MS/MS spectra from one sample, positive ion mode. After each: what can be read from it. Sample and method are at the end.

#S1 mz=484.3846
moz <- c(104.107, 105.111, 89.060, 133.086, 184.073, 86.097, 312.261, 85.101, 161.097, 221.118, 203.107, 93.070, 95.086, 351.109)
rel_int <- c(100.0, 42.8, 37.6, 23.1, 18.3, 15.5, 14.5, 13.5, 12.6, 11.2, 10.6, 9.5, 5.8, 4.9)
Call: By mass alone: 104.107 C5H14NO+, 95.086 C7H11+, 93.070 C7H9+, 89.060 C4H9O2+, 86.097 C5H12N+, 85.101 C6H13+. Possible markers: 104.107 (choline), 89.060 (polyethylene glycol unit). Formula: undetermined. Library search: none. Retention 10.4 min.

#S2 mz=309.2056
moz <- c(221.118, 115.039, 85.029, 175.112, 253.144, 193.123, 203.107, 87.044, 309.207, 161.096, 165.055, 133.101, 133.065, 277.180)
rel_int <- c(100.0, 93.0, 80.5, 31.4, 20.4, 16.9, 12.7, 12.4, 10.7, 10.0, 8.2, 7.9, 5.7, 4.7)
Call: By mass alone: 133.101 C10H13+, 115.039 C5H7O3+, 87.044 C4H7O2+, 85.029 C4H5O2+. Formula: undetermined. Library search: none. Retention 10.3 min.

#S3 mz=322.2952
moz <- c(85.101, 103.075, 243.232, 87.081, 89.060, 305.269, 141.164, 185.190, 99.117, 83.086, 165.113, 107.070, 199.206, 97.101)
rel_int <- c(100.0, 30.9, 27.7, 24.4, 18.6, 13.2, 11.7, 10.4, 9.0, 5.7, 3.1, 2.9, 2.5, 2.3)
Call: By mass alone: 103.075 C5H11O2+, 99.117 C7H15+, 89.060 C4H9O2+, 87.081 C5H11O+, 85.101 C6H13+, 83.086 C6H11+. Possible markers: 89.060 (polyethylene glycol unit). Formula: undetermined. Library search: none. Retention 10.6 min.

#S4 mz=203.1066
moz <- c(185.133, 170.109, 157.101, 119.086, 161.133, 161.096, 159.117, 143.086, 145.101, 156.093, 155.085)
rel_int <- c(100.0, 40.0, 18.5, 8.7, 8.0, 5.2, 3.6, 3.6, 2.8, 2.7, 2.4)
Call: By mass alone: 157.101 C12H13+, 119.086 C9H11+. Formula: undetermined. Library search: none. Retention 10.4 min.

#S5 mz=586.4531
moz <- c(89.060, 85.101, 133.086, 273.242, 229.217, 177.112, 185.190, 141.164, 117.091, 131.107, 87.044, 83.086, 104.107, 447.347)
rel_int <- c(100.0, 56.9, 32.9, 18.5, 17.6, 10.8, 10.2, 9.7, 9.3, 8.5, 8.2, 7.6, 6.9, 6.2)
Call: By mass alone: 141.164 C10H21+, 117.091 C6H13O2+, 104.107 C5H14NO+, 89.060 C4H9O2+, 87.044 C4H7O2+, 85.101 C6H13+, 83.086 C6H11+. Possible markers: 89.060 (polyethylene glycol unit). Formula: undetermined. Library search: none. Retention 10.5 min.

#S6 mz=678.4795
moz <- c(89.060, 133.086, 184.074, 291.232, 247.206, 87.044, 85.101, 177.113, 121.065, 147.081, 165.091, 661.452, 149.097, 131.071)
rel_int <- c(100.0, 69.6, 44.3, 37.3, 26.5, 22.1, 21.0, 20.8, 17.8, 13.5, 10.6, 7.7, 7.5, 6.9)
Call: By mass alone: 149.097 C10H13O+, 133.086 C6H13O3+, 131.071 C6H11O3+, 121.065 C8H9O+, 89.060 C4H9O2+, 87.044 C4H7O2+, 85.101 C6H13+. Possible markers: 133.086 (polyethylene glycol unit), 89.060 (polyethylene glycol unit). Formula: undetermined. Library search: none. Retention 10.6 min.

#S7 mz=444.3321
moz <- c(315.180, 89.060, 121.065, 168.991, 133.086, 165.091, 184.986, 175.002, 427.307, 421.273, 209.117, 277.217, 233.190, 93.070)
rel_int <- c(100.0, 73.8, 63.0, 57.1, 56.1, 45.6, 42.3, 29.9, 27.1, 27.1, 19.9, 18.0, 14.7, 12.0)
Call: By mass alone: 121.065 C8H9O+, 93.070 C7H9+, 89.060 C4H9O2+. Possible markers: 89.060 (polyethylene glycol unit). Formula: undetermined. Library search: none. Retention 10.5 min.

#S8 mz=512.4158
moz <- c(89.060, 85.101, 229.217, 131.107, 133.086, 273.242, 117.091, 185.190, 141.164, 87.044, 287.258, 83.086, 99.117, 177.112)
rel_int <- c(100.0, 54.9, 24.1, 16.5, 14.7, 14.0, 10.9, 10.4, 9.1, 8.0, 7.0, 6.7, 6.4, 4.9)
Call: By mass alone: 141.164 C10H21+, 99.117 C7H15+, 89.060 C4H9O2+, 87.044 C4H7O2+, 85.101 C6H13+, 83.086 C6H11+. Possible markers: 89.060 (polyethylene glycol unit). Formula: undetermined. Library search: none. Retention 10.7 min.

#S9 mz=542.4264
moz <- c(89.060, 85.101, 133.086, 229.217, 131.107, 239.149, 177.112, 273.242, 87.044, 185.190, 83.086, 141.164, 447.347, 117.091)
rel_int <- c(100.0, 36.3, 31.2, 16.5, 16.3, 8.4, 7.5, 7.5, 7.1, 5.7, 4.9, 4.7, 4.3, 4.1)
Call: By mass alone: 131.107 C7H15O2+, 89.060 C4H9O2+, 87.044 C4H7O2+, 85.101 C6H13+. Possible markers: 89.060 (polyethylene glycol unit). Formula: undetermined. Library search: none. Retention 10.5 min.

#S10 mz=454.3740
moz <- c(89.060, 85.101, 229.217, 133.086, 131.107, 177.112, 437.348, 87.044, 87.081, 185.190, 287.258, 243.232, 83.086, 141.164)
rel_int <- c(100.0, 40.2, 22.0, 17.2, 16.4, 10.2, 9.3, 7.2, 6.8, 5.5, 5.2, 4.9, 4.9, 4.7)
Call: By mass alone: 133.086 C6H13O3+, 131.107 C7H15O2+, 89.060 C4H9O2+, 87.081 C5H11O+, 87.044 C4H7O2+, 85.101 C6H13+. Possible markers: 133.086 (polyethylene glycol unit), 89.060 (polyethylene glycol unit). Formula: undetermined. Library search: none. Retention 10.6 min.

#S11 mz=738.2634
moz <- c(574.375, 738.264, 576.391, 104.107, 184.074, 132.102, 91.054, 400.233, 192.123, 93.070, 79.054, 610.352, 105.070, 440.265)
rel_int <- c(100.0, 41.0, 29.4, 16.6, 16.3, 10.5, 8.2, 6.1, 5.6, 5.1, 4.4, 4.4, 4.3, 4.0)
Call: By mass alone: 132.102 C6H14NO2+, 104.107 C5H14NO+, 93.070 C7H9+, 91.054 C7H7+. Possible markers: 104.107 (choline). Formula: undetermined. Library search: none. Retention 10.4 min.

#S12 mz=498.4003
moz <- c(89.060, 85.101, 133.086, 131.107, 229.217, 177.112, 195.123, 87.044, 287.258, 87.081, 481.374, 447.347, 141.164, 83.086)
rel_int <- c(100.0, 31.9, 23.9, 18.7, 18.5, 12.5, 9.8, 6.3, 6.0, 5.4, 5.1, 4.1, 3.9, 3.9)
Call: By mass alone: 131.107 C7H15O2+, 89.060 C4H9O2+, 87.081 C5H11O+, 87.044 C4H7O2+, 85.101 C6H13+. Possible markers: 89.060 (polyethylene glycol unit). Formula: undetermined. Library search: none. Retention 10.5 min.

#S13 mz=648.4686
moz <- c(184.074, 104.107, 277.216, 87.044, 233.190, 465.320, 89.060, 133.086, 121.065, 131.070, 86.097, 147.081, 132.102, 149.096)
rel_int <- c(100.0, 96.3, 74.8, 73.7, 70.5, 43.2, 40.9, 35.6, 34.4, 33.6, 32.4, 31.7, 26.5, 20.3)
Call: By mass alone: 133.086 C6H13O3+, 104.107 C5H14NO+, 89.060 C4H9O2+, 87.044 C4H7O2+, 86.097 C5H12N+. Possible markers: 133.086 (polyethylene glycol unit), 104.107 (choline), 89.060 (polyethylene glycol unit). Formula: undetermined. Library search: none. Retention 10.7 min.

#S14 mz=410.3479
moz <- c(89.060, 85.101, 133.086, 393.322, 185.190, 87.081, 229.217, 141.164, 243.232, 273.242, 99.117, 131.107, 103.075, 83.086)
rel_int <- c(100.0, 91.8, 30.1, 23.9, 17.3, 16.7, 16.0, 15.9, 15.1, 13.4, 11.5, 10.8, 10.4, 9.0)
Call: By mass alone: 141.164 C10H21+, 131.107 C7H15O2+, 99.117 C7H15+, 89.060 C4H9O2+, 87.081 C5H11O+, 85.101 C6H13+, 83.086 C6H11+. Possible markers: 89.060 (polyethylene glycol unit). Formula: undetermined. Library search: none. Retention 10.6 min.

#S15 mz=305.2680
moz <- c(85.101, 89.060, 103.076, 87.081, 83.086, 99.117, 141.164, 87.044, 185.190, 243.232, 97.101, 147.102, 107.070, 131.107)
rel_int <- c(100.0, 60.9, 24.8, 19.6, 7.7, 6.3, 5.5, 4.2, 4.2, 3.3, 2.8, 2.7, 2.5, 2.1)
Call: By mass alone: 141.164 C10H21+, 103.076 C5H11O2+, 99.117 C7H15+, 89.060 C4H9O2+, 87.081 C5H11O+, 85.101 C6H13+, 83.086 C6H11+. Possible markers: 89.060 (polyethylene glycol unit). Formula: undetermined. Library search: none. Retention 10.6 min.

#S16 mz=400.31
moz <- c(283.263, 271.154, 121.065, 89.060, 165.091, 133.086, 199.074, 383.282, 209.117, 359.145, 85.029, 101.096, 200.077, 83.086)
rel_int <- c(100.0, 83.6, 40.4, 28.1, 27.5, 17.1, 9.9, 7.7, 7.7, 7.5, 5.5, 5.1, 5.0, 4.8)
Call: By mass alone: 133.086 C6H13O3+, 101.096 C6H13O+, 89.060 C4H9O2+, 85.029 C4H5O2+. Possible markers: 133.086 (polyethylene glycol unit), 89.060 (polyethylene glycol unit). Formula: undetermined. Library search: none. Retention 10.5 min.

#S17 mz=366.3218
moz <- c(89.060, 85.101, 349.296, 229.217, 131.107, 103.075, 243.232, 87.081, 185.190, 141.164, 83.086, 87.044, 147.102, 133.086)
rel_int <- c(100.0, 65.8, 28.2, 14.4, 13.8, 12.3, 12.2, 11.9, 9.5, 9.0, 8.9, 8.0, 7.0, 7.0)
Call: By mass alone: 141.164 C10H21+, 131.107 C7H15O2+, 103.075 C5H11O2+, 89.060 C4H9O2+, 87.081 C5H11O+, 87.044 C4H7O2+, 85.101 C6H13+, 83.086 C6H11+. Possible markers: 89.060 (polyethylene glycol unit). Formula: undetermined. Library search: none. Retention 10.6 min.

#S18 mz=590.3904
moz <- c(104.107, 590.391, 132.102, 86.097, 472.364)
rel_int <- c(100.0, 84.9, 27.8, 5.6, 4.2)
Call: By mass alone: 104.107 C5H14NO+, 86.097 C5H12N+. Possible markers: 104.107 (choline). Formula: undetermined. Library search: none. Retention 10.3 min.

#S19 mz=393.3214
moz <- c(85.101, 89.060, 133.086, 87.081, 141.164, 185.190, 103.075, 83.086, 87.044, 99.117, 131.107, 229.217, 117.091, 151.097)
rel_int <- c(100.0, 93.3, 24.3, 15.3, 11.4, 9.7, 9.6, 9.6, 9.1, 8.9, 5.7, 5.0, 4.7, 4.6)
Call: By mass alone: 141.164 C10H21+, 131.107 C7H15O2+, 103.075 C5H11O2+, 99.117 C7H15+, 89.060 C4H9O2+, 87.081 C5H11O+, 87.044 C4H7O2+, 85.101 C6H13+, 83.086 C6H11+. Possible markers: 89.060 (polyethylene glycol unit). Formula: undetermined. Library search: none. Retention 10.6 min.

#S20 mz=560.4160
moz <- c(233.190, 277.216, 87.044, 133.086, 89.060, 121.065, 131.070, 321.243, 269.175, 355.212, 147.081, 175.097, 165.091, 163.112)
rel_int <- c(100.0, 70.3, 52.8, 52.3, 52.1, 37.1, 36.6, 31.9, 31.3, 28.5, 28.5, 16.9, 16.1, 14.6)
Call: By mass alone: 131.070 C6H11O3+, 89.060 C4H9O2+, 87.044 C4H7O2+. Possible markers: 89.060 (polyethylene glycol unit). Formula: undetermined. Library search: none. Retention 10.7 min.

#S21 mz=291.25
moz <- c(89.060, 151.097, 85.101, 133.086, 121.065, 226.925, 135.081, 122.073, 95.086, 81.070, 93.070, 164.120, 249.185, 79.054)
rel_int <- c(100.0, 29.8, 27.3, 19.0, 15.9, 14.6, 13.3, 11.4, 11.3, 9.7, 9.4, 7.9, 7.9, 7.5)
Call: By mass alone: 89.060 C4H9O2+, 85.101 C6H13+, 81.070 C6H9+, 79.054 C6H7+. Possible markers: 89.060 (polyethylene glycol unit). Formula: undetermined. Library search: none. Retention 10.4 min.

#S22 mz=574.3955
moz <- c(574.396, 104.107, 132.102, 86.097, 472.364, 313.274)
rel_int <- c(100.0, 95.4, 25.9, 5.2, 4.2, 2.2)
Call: By mass alone: 132.102 C6H14NO2+, 104.107 C5H14NO+, 86.097 C5H12N+. Possible markers: 104.107 (choline). Formula: undetermined. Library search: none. Retention 10.5 min.

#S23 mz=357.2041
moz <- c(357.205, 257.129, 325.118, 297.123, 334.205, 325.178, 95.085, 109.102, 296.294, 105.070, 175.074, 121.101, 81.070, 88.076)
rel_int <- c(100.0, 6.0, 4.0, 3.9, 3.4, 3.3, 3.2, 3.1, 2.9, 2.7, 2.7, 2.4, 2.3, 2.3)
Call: By mass alone: 121.101 C9H13+, 109.102 C8H13+, 105.070 C8H9+, 95.085 C7H11+, 88.076 C4H10NO+, 81.070 C6H9+. Formula: undetermined. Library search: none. Retention 10.3 min.

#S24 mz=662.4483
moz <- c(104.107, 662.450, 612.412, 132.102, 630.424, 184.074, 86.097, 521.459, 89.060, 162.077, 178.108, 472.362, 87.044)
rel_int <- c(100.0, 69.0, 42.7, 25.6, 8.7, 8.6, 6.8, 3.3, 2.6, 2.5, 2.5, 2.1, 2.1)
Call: By mass alone: 132.102 C6H14NO2+, 104.107 C5H14NO+, 86.097 C5H12N+. Possible markers: 104.107 (choline). Formula: undetermined. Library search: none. Retention 10.5 min.

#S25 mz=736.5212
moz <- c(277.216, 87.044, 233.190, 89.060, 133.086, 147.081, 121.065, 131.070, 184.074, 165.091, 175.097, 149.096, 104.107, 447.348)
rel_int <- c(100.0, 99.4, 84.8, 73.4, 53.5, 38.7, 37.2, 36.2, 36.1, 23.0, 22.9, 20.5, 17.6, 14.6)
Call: By mass alone: 133.086 C6H13O3+, 131.070 C6H11O3+, 121.065 C8H9O+, 104.107 C5H14NO+, 89.060 C4H9O2+, 87.044 C4H7O2+. Possible markers: 133.086 (polyethylene glycol unit), 104.107 (choline), 89.060 (polyethylene glycol unit). Formula: undetermined. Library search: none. Retention 10.6 min.

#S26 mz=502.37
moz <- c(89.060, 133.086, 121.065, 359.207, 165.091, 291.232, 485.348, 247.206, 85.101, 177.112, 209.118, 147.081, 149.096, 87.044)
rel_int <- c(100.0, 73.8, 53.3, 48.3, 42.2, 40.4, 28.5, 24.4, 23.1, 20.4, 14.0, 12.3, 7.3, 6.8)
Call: By mass alone: 149.096 C10H13O+, 121.065 C8H9O+, 89.060 C4H9O2+, 87.044 C4H7O2+, 85.101 C6H13+. Possible markers: 89.060 (polyethylene glycol unit). Formula: undetermined. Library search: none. Retention 10.7 min.

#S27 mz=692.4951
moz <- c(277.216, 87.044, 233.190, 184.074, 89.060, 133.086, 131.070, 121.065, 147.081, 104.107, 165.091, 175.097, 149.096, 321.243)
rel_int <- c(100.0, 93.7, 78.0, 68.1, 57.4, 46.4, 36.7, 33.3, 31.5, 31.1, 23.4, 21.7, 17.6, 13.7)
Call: By mass alone: 149.096 C10H13O+, 133.086 C6H13O3+, 121.065 C8H9O+, 104.107 C5H14NO+, 89.060 C4H9O2+, 87.044 C4H7O2+. Possible markers: 133.086 (polyethylene glycol unit), 104.107 (choline), 89.060 (polyethylene glycol unit). Formula: undetermined. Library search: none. Retention 10.7 min.

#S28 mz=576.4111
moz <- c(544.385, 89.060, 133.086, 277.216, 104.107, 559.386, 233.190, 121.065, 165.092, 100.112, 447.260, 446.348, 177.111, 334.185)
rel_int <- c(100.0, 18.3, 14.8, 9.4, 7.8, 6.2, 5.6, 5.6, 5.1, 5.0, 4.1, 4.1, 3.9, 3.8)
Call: By mass alone: 133.086 C6H13O3+, 121.065 C8H9O+, 104.107 C5H14NO+, 89.060 C4H9O2+. Possible markers: 89.060 (polyethylene glycol unit). Formula: undetermined. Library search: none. Retention 10.4 min.

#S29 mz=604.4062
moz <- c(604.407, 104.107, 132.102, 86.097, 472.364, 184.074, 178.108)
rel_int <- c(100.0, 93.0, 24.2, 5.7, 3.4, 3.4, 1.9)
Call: By mass alone: 132.102 C6H14NO2+, 104.107 C5H14NO+, 86.097 C5H12N+. Possible markers: 104.107 (choline). Formula: undetermined. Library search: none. Retention 10.3 min.

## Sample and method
Organism listed for the study: Pseudonitzschia
Instrument: Q-Exactive
Extract: unfiltered
Material: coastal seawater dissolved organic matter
Setting: coastal seawater site
Project: Pseudonitzschia Metabolomes
Keywords: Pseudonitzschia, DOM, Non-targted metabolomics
